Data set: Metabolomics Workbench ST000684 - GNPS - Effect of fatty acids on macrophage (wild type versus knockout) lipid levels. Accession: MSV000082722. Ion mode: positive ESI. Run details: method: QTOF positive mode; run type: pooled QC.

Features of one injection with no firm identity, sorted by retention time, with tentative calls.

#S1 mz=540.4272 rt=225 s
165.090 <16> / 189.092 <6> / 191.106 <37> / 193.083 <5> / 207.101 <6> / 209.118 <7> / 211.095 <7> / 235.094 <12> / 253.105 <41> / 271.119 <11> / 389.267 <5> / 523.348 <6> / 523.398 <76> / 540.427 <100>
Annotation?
Ion formula probably C31H58NO6+.
Fragment ions: 165.090 = C10H13O2+; 189.092 = C12H13O2+; 191.106 = C12H15O2+; 207.101 = C12H15O3+; 209.118 = C12H17O3+; 211.095 = C11H15O4+; 253.105 = C13H17O5+; 523.398 = C31H55O6+ loss of NH3; 540.427 = C31H58NO6+ precursor

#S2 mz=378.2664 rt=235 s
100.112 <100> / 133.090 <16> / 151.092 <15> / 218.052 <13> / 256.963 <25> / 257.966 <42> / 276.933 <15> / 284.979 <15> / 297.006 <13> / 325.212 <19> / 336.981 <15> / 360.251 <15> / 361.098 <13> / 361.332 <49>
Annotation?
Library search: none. No confident formula. By mass alone: 100.112 C6H14N+.

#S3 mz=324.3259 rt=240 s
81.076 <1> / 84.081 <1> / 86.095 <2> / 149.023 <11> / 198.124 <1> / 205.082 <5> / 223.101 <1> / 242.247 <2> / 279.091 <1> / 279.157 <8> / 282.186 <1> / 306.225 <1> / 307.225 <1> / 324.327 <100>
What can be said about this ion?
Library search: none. No confident formula. By mass alone: 86.095 C5H12N+, 84.081 C5H10N+.

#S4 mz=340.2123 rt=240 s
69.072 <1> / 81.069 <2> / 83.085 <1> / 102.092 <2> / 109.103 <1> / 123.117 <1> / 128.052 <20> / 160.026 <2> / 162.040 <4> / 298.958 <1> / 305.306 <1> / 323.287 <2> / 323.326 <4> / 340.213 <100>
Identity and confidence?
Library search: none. No confident formula. By mass alone: 102.092 C5H12NO+, 81.069 C6H9+.

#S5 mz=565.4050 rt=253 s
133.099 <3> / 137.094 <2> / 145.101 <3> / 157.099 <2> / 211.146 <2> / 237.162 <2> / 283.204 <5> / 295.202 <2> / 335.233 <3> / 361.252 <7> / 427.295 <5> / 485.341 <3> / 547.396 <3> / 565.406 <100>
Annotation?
Possibly a dimer of the ion at 283.204. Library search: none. No confident formula. By mass alone: 145.101 C11H13+.

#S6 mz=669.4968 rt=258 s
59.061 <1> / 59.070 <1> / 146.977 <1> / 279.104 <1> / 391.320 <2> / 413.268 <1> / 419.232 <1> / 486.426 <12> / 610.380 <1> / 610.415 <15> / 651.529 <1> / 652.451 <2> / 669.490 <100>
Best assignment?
A weak lead: SM 30:1;O2, C35H71N2O6P, [M+Na]+.
Fragment ions: 59.061 = C2H7N2+; 610.415 = C32H62NNaO6P+ loss of C3H9N; 669.490 = C35H71N2NaO6P+ precursor

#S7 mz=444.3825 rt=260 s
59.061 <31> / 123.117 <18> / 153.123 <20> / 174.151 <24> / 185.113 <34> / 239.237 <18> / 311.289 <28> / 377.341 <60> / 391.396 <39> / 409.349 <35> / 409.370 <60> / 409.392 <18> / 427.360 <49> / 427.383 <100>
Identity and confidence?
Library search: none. Formula candidates: C29H50NO2+ 0.19. By mass alone: 123.117 C9H15+, 59.061 C2H7N2+.

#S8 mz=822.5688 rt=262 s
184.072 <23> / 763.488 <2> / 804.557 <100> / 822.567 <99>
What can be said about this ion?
Likely formula C46H80NO9P ([M+H]+, ion C46H81NO9P+). Class: Glycerophospholipids.
Fragment ions: 184.072 = C5H15NO4P+; 804.557 = C46H79NO8P+ loss of H2O; 822.567 = C46H81NO9P+ precursor

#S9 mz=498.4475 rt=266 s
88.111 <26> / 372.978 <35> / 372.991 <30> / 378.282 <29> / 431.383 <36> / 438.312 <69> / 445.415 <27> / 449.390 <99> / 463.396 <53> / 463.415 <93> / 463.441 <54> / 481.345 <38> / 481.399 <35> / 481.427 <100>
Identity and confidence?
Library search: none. No confident formula.

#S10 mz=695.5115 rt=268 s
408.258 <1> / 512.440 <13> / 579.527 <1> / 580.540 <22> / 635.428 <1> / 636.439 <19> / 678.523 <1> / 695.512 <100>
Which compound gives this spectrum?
Ion formula C37H73N2NaO6P+; adduct and structure open.
Fragment ions: 512.440 = C32H59NNaO2+; 636.439 = C34H64NNaO6P+ loss of C3H9N; 695.512 = C37H73N2NaO6P+ precursor

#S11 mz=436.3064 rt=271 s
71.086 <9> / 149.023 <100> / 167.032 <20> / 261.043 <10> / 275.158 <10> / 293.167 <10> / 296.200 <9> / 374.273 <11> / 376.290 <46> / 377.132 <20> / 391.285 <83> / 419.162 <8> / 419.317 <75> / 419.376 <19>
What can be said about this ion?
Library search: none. No confident formula. Precursor loses CH3NO to 391.285. By mass alone: 71.086 C5H11+.

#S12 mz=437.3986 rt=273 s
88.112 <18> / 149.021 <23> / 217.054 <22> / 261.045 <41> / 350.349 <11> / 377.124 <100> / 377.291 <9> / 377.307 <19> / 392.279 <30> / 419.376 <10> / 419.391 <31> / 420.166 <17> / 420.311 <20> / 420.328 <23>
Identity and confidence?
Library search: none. No confident formula. By mass alone: 88.112 C5H14N+.

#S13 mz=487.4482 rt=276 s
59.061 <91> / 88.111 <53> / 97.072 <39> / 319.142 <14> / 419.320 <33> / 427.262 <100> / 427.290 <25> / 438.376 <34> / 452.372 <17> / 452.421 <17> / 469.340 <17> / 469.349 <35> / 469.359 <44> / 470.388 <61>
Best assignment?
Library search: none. No confident formula. By mass alone: 88.111 C5H14N+, 59.061 C2H7N2+.

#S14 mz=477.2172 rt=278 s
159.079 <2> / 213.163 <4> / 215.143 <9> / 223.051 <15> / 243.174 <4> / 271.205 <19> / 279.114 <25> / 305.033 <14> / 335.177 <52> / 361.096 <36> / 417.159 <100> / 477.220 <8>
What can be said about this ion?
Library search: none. Formula candidates: C31H29N2O3+ 0.17.

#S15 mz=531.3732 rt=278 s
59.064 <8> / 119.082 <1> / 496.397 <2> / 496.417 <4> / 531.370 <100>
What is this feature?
Ion formula probably C31H52N2O3P+. Another ion of the same compound would help confirm this.
